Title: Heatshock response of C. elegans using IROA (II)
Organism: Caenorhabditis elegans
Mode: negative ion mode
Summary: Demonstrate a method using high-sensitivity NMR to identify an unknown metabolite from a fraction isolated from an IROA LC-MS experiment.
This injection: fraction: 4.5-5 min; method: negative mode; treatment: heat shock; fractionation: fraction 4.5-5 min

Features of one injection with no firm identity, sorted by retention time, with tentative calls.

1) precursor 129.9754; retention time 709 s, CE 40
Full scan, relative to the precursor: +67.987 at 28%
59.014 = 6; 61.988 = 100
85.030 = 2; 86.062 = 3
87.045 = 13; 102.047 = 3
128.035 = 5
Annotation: No confident formula. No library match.

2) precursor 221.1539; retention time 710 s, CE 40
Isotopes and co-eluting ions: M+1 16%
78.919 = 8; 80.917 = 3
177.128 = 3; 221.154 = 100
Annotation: Tentative composition C14H21O2-.

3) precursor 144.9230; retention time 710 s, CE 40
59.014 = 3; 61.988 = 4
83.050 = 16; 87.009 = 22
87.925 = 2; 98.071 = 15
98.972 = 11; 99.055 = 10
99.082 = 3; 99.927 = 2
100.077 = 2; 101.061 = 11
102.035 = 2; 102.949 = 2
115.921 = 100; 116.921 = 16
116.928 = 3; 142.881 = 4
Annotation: Probably not a sample metabolite as such: iron adduct ion, FeC2HO4-. (p = 0.87) The spectrum may be mixed.

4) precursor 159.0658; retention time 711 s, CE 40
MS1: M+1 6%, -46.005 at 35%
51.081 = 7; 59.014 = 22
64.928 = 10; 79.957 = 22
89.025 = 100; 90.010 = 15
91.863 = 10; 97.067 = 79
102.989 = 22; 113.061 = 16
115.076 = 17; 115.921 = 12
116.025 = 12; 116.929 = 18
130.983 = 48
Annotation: Mass differences fit CO2 to 115.076, CH2O2 to 113.061. Tentative composition C7H11O4-. The call may need more than this one scan. (p = 0.84)

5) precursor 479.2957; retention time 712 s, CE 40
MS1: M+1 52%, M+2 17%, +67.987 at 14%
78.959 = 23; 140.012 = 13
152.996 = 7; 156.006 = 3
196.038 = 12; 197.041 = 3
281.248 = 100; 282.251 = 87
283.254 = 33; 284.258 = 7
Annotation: Likely the lipid LPE 18:1 (C23H46NO7P, [M-H]-). What was isolated is the M+1 isotope of that ion. (p = 0.72)

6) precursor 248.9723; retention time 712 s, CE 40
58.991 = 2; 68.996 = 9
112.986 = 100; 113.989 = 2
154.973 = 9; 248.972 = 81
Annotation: Likely inorganic or metal-containing ion. (p = 0.80) The spectrum may be mixed.

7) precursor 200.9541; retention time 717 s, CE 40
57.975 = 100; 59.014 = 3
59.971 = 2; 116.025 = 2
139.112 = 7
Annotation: Likely inorganic or metal-containing ion. (p = 0.80) The spectrum may be mixed.

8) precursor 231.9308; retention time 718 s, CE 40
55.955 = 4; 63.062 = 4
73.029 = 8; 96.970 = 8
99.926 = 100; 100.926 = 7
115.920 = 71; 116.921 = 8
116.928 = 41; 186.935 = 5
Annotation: Likely inorganic or metal-containing ion. (p = 0.80)

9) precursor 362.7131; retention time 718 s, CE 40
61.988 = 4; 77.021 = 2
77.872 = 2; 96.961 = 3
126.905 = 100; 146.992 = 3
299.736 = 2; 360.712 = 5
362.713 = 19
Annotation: Likely inorganic or metal-containing ion. (p = 0.80)

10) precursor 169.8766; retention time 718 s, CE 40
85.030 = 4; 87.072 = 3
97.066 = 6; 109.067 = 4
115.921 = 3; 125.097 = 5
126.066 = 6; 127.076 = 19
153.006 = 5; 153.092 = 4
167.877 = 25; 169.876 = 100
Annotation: No confident formula. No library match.

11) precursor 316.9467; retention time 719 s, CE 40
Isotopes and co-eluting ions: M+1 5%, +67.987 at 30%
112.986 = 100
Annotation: Likely inorganic or metal-containing ion. (p = 0.65)

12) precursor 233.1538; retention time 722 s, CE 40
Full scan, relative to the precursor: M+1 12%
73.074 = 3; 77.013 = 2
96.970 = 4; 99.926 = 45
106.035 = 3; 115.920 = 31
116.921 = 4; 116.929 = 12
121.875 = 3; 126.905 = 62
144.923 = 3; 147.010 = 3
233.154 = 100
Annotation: Tentative composition C15H21O2-. Some main peaks are unassigned, so the spectrum may be mixed.

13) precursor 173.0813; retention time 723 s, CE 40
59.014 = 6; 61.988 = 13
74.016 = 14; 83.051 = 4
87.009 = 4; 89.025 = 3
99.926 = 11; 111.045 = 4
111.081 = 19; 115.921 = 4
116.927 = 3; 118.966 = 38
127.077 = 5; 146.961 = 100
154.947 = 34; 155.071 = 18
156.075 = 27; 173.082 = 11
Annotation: No confident formula. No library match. The spectrum may be mixed.

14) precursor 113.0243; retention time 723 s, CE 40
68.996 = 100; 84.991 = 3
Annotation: C5H5O3-; most likely C5H6O3 as [M-H]-. No structure assigned. Some main peaks are unassigned, so the spectrum may be mixed. The spectrum may be mixed.

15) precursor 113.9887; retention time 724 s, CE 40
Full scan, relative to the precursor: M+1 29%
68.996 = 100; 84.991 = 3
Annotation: [M-H]- of C2HF3O2, probably Trifluoroacetic acid, O=C(O)C(F)(F)F. What was isolated is the M+1 isotope of that ion. (p = 0.77)
